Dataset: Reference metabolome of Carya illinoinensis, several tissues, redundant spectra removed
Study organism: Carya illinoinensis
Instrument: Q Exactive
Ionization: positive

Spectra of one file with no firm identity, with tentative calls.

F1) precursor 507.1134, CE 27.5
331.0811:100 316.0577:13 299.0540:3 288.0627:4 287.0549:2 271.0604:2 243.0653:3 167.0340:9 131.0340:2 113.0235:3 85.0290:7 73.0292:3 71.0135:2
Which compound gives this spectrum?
C23H23O13+; most likely C23H22O13 as [M+H]+. No structure assigned. Class: Flavonoids. (p = 0.89).
Chance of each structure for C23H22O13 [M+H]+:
13% 7-GlcA tricin, COc1cc(-c2cc(=O)c3c(O)cc(OC4OC(C(=O)O)C(O)C(O)C4O)cc3o2)cc(OC)c1O
87% something else
Annotated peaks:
85.0290 C4H5O2+
167.0340 C8H7O4+
316.0577 C16H12O7+•
331.0811 C17H15O7+

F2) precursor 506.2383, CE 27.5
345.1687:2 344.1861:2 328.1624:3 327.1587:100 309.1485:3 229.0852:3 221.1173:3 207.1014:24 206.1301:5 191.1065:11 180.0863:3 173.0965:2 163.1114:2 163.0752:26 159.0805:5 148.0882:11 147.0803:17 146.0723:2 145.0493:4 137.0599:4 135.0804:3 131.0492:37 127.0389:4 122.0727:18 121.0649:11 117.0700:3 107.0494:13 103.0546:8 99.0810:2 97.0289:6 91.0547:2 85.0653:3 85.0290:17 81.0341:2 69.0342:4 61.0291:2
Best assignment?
Tentative composition C26H36NO9+. (p = 0.81).
Annotated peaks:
69.0342 C4H5O+
85.0290 C4H5O2+
97.0289 C5H5O2+
103.0546 C8H7+
107.0494 C7H7O+
121.0649 C8H9O+
122.0727 C8H10O+•
131.0492 C9H7O+
145.0493 C6H9O4+
147.0803 C10H11O+
148.0882 C10H12O+•
159.0805 C11H11O+
163.0752 C10H11O2+
191.1065 C12H15O2+
207.1014 C12H15O3+
327.1587 C20H23O4+

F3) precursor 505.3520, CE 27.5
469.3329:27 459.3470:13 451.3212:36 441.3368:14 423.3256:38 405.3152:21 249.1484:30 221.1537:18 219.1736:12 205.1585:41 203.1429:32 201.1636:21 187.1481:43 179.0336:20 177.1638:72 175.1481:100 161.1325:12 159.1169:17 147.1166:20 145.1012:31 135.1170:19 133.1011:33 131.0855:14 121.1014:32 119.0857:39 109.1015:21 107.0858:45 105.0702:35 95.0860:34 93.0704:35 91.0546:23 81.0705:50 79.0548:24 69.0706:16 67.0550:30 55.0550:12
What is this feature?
C30H49O6+; most likely C30H48O6 as [M+H]+. No structure assigned. (p = 0.87).
Chance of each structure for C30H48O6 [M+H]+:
7% 1,2,3,19-Tetrahydroxyurs-12-en-28-oic acid, CC1CCC2(C(=O)O)CCC3(C)C(=CCC4C5(C)C(O)C(O)C(O)C(C)(C)C5CCC43C)C2C1(C)O
5% Arjungenin, CC1(C)CCC2(C(=O)O)CCC3(C)C(=CCC4C5(C)CC(O)C(O)C(C)(CO)C5CCC43C)C2C1O
4% weigelic acid, CC1CCC2(C(=O)O)CCC3(C)C(=CCC4C5(C)C(O)C(O)C(O)C(C)(CO)C5CCC43C)C2C1C
84% something else
Annotated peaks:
55.0550 C4H7+
67.0550 C5H7+
69.0706 C5H9+
79.0548 C6H7+
81.0705 C6H9+
91.0546 C7H7+
93.0704 C7H9+
95.0860 C7H11+
105.0702 C8H9+
107.0858 C8H11+
109.1015 C8H13+
119.0857 C9H11+
121.1014 C9H13+
131.0855 C10H11+
133.1011 C10H13+
135.1170 C10H15+
145.1012 C11H13+
147.1166 C11H15+
159.1169 C12H15+
161.1325 C12H17+
175.1481 C13H19+
177.1638 C13H21+
179.0336 C9H7O4+
187.1481 C14H19+
201.1636 C15H21+
203.1429 C14H19O+
205.1585 C14H21O+
219.1736 C15H23O+
221.1537 C14H21O2+
249.1484 C15H21O3+
405.3152 C29H41O+
423.3256 C29H43O2+ (CH6O4 lost)
441.3368 C29H45O3+ (CH2O2 + H2O lost)
451.3212 C30H43O3+ (3 H2O lost)
459.3470 C29H47O4+ (CH2O2 lost)
469.3329 C30H45O4+ (2 H2O lost)

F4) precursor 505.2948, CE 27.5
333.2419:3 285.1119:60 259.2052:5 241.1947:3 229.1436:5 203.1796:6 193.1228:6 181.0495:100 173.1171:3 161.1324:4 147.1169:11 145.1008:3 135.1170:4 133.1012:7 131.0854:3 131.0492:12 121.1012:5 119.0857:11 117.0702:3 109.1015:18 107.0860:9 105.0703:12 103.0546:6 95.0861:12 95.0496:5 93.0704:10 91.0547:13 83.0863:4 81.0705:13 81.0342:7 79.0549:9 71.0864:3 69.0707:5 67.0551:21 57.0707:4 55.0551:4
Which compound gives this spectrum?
Tentative formulas, best first: C32H41O5+, score 0.76. Assuming C32H41O5+: fragments: 285.1119 C17H17O4+, 259.2052 C18H27O+, 229.1436 C12H21O4+, 203.1796 C15H23+, 193.1228 C12H17O2+, 181.0495 C9H9O4+, 161.1324 C12H17+, 147.1169 C11H15+, 133.1012 C10H13+, 131.0492 C9H7O+, 121.1012 C9H13+, 119.0857 C9H11+, 109.1015 C8H13+, 107.0860 C8H11+, 105.0703 C8H9+, 103.0546 C8H7+, 95.0861 C7H11+, 95.0496 C6H7O+, 93.0704 C7H9+, 91.0547 C7H7+, 83.0863 C6H11+, 81.0705 C6H9+, 81.0342 C5H5O+, 79.0549 C6H7+, 69.0707 C5H9+, 67.0551 C5H7+, 55.0551 C4H7+. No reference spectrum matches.

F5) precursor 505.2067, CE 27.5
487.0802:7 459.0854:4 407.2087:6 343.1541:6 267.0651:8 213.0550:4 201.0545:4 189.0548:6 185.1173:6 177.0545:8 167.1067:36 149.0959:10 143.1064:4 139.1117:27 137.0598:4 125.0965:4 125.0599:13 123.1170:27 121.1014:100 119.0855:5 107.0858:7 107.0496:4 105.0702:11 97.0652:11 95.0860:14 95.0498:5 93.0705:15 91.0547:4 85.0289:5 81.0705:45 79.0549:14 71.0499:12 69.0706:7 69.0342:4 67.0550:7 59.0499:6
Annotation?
Tentative composition C26H33O10+. (p = 0.57).
Annotated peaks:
59.0499 C3H7O+
67.0550 C5H7+
69.0706 C5H9+
71.0499 C4H7O+
79.0549 C6H7+
81.0705 C6H9+
85.0289 C4H5O2+
93.0705 C7H9+
95.0498 C6H7O+
95.0860 C7H11+
97.0652 C6H9O+
105.0702 C8H9+
107.0496 C7H7O+
107.0858 C8H11+
119.0855 C9H11+
121.1014 C9H13+
123.1170 C9H15+
125.0599 C7H9O2+
139.1117 C9H15O+
143.1064 C8H15O2+
149.0959 C10H13O+
167.1067 C10H15O2+
177.0545 C10H9O3+
185.1173 C10H17O3+
189.0548 C11H9O3+
201.0545 C12H9O3+
267.0651 C16H11O4+
343.1541 C20H23O5+

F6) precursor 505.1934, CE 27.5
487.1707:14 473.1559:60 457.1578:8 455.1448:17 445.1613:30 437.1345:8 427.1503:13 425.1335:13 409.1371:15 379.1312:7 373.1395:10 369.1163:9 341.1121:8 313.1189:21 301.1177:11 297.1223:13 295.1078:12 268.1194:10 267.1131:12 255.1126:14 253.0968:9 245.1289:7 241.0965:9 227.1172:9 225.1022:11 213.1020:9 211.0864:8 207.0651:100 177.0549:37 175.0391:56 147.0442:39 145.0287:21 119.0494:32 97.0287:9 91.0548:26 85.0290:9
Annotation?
Small ions: 97.0287 C5H5O2+. No formula scored well. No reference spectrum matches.

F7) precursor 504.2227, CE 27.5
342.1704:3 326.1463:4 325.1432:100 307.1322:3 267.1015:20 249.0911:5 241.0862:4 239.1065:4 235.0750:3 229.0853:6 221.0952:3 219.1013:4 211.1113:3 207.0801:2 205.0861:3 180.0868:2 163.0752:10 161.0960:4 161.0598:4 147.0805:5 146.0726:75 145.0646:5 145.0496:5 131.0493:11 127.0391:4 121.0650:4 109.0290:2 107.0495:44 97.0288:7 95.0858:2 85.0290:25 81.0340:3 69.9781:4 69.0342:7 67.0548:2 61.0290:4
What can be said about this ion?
Tentative composition C26H34NO9+. (p = 0.55).
Annotated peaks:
69.0342 C4H5O+
85.0290 C4H5O2+
97.0288 C5H5O2+
107.0495 C7H7O+
127.0391 C6H7O3+
131.0493 C9H7O+
145.0496 C6H9O4+
145.0646 C10H9O+
146.0726 C10H10O+•
147.0805 C10H11O+
163.0752 C10H11O2+
219.1013 C13H15O3+
229.0853 C14H13O3+
239.1065 C16H15O2+
241.0862 C15H13O3+
249.0911 C17H13O2+
267.1015 C17H15O3+
325.1432 C20H21O4+

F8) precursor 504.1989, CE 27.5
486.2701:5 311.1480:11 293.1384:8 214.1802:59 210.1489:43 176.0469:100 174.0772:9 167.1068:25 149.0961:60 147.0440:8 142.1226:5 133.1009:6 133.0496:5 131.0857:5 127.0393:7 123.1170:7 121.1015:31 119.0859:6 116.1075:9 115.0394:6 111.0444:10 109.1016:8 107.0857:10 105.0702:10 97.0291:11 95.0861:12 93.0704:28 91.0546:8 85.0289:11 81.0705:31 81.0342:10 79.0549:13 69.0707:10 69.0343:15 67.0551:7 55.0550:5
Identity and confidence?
Small ions: 174.0772 C8H8N5+, 167.1068 C10H15O2+, 149.0961 C10H13O+, 133.1009 C10H13+, 133.0496 C5H9O4+, 131.0857 C10H11+, 127.0393 C6H7O3+, 123.1170 C9H15+, 121.1015 C9H13+, 119.0859 C9H11+, 116.1075 C6H14NO+, 115.0394 C5H7O3+, 111.0444 C6H7O2+, 109.1016 C8H13+, 107.0857 C8H11+, 105.0702 C8H9+, 95.0861 C7H11+, 93.0704 C7H9+, 91.0546 C7H7+, 85.0289 C4H5O2+. Tentative formulas, best first: C22H35NO10P+, score 0.23. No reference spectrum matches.

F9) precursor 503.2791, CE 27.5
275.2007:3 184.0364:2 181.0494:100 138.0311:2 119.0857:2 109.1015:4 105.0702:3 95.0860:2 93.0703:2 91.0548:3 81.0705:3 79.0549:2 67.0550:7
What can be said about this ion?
Tentative formulas, best first: C32H39O5+, score 0.71. Assuming C32H39O5+: assigned ions: 181.0494 C9H9O4+, 67.0550 C5H7+. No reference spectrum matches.

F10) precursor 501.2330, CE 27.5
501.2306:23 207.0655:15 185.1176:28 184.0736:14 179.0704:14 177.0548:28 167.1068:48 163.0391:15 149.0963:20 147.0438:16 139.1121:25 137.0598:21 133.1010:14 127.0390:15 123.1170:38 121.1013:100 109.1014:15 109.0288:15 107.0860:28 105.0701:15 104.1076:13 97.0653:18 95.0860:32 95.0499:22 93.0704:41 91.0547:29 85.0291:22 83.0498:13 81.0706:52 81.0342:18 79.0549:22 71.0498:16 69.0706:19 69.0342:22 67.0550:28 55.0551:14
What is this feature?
C24H37O11+; most likely C24H36O11 as [M+H]+. No structure assigned. (p = 0.75).
Annotated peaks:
55.0551 C4H7+
67.0550 C5H7+
69.0342 C4H5O+
69.0706 C5H9+
71.0498 C4H7O+
79.0549 C6H7+
81.0342 C5H5O+
81.0706 C6H9+
83.0498 C5H7O+
85.0291 C4H5O2+
91.0547 C7H7+
93.0704 C7H9+
95.0499 C6H7O+
95.0860 C7H11+
97.0653 C6H9O+
105.0701 C8H9+
107.0860 C8H11+
109.0288 C6H5O2+
109.1014 C8H13+
121.1013 C9H13+
123.1170 C9H15+
127.0390 C6H7O3+
133.1010 C10H13+
137.0598 C8H9O2+
139.1121 C9H15O+
147.0438 C9H7O2+
149.0963 C10H13O+
163.0391 C9H7O3+
167.1068 C10H15O2+
177.0548 C10H9O3+
179.0704 C10H11O3+
184.0736 C9H12O4+•
185.1176 C10H17O3+
207.0655 C11H11O4+
501.2306 C24H37O11+ (precursor)

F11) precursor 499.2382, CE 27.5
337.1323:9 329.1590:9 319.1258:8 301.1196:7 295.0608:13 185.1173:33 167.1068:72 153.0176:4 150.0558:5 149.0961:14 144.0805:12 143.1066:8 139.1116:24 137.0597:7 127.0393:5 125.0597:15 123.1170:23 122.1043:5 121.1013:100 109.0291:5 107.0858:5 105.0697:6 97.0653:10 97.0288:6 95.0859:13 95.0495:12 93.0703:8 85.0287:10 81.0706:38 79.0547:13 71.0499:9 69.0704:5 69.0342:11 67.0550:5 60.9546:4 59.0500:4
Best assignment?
Tentative composition C21H39O13+. (p = 0.55).
Annotated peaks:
59.0500 C3H7O+
67.0550 C5H7+
69.0342 C4H5O+
69.0704 C5H9+
71.0499 C4H7O+
79.0547 C6H7+
81.0706 C6H9+
85.0287 C4H5O2+
93.0703 C7H9+
95.0495 C6H7O+
95.0859 C7H11+
97.0288 C5H5O2+
97.0653 C6H9O+
105.0697 C8H9+
107.0858 C8H11+
109.0291 C6H5O2+
121.1013 C9H13+
123.1170 C9H15+
125.0597 C7H9O2+
127.0393 C6H7O3+
137.0597 C8H9O2+
139.1116 C9H15O+
143.1066 C8H15O2+
149.0961 C10H13O+
153.0176 C7H5O4+
167.1068 C10H15O2+
185.1173 C10H17O3+

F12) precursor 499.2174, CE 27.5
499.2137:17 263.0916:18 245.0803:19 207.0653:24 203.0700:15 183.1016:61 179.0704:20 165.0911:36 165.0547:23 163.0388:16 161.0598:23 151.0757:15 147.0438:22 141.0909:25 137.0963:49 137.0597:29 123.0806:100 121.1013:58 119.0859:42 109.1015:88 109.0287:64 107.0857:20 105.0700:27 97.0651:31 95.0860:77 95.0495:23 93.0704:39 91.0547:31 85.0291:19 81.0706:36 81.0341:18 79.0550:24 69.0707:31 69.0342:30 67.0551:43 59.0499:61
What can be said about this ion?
Tentative composition C24H35O11+. (p = 0.80).
Annotated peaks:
59.0499 C3H7O+
67.0551 C5H7+
69.0342 C4H5O+
69.0707 C5H9+
79.0550 C6H7+
81.0341 C5H5O+
81.0706 C6H9+
85.0291 C4H5O2+
91.0547 C7H7+
93.0704 C7H9+
95.0495 C6H7O+
95.0860 C7H11+
97.0651 C6H9O+
105.0700 C8H9+
107.0857 C8H11+
109.0287 C6H5O2+
109.1015 C8H13+
119.0859 C9H11+
121.1013 C9H13+
123.0806 C8H11O+
137.0597 C8H9O2+
137.0963 C9H13O+
141.0909 C8H13O2+
147.0438 C9H7O2+
151.0757 C9H11O2+
161.0598 C10H9O2+
163.0388 C9H7O3+
165.0547 C9H9O3+
165.0911 C10H13O2+
179.0704 C10H11O3+
183.1016 C10H15O3+
203.0700 C12H11O3+
207.0653 C11H11O4+
245.0803 C14H13O4+
263.0916 C14H15O5+
499.2137 C24H35O11+ (precursor)

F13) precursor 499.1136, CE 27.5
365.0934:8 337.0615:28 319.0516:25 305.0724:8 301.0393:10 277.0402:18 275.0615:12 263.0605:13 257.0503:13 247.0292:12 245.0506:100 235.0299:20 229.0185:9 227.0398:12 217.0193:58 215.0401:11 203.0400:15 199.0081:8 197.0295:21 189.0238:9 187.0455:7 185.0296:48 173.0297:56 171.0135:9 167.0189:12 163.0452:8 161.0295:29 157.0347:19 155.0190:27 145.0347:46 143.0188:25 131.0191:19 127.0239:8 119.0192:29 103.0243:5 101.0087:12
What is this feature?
Precursor loses C6H10O5 to 337.0615, C6H12O6 to 319.0516. No formula scored well. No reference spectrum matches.

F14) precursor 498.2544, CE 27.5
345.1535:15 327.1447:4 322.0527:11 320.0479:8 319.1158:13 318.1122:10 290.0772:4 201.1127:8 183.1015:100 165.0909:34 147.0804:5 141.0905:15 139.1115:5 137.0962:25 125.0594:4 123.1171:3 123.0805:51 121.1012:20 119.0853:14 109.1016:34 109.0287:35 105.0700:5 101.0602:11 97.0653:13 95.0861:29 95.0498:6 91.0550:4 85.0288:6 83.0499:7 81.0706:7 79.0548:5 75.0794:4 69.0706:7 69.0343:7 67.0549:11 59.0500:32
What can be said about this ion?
Tentative composition C21H40NO12+. (p = 0.70).
Annotated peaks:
59.0500 C3H7O+
67.0549 C5H7+
69.0343 C4H5O+
69.0706 C5H9+
79.0548 C6H7+
81.0706 C6H9+
83.0499 C5H7O+
85.0288 C4H5O2+
95.0498 C6H7O+
95.0861 C7H11+
97.0653 C6H9O+
101.0602 C5H9O2+
105.0700 C8H9+
109.0287 C6H5O2+
109.1016 C8H13+
119.0853 C9H11+
121.1012 C9H13+
123.0805 C8H11O+
125.0594 C7H9O2+
137.0962 C9H13O+
139.1115 C9H15O+
141.0905 C8H13O2+
147.0804 C10H11O+
165.0909 C10H13O2+
183.1015 C10H15O3+
201.1127 C10H17O4+

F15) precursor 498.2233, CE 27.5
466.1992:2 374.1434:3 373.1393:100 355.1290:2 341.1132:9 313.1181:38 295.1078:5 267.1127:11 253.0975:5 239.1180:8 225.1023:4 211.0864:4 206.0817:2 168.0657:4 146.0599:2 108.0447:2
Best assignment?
Tentative formulas, best first: C26H32N3O7+, score 0.50. The first would be C26H31N3O7 as [M+H]+. Assuming C26H32N3O7+: fragments: 373.1393 C19H21N2O6+, 341.1132 C18H17N2O5+, 313.1181 C17H17N2O4+, 295.1078 C17H15N2O3+, 267.1127 C16H15N2O2+, 253.0975 C15H13N2O2+, 239.1180 C15H15N2O+, 225.1023 C14H13N2O+, 211.0864 C13H11N2O+, 168.0657 C8H10NO3+. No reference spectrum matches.

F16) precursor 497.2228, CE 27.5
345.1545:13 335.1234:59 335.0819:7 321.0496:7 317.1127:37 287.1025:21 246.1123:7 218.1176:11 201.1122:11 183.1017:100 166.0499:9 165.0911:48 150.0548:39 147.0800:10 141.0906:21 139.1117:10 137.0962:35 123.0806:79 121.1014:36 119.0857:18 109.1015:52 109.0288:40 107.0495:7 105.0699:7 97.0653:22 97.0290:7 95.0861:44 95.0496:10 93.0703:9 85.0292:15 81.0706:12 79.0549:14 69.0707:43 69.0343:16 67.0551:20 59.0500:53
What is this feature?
Tentative composition C21H37O13+. (p = 0.55).
Annotated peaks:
59.0500 C3H7O+
67.0551 C5H7+
69.0343 C4H5O+
69.0707 C5H9+
79.0549 C6H7+
81.0706 C6H9+
85.0292 C4H5O2+
93.0703 C7H9+
95.0496 C6H7O+
95.0861 C7H11+
97.0290 C5H5O2+
97.0653 C6H9O+
105.0699 C8H9+
107.0495 C7H7O+
109.0288 C6H5O2+
109.1015 C8H13+
119.0857 C9H11+
121.1014 C9H13+
123.0806 C8H11O+
137.0962 C9H13O+
139.1117 C9H15O+
141.0906 C8H13O2+
147.0800 C10H11O+
165.0911 C10H13O2+
183.1017 C10H15O3+
201.1122 C10H17O4+
335.0819 C9H19O13+
345.1545 C16H25O8+
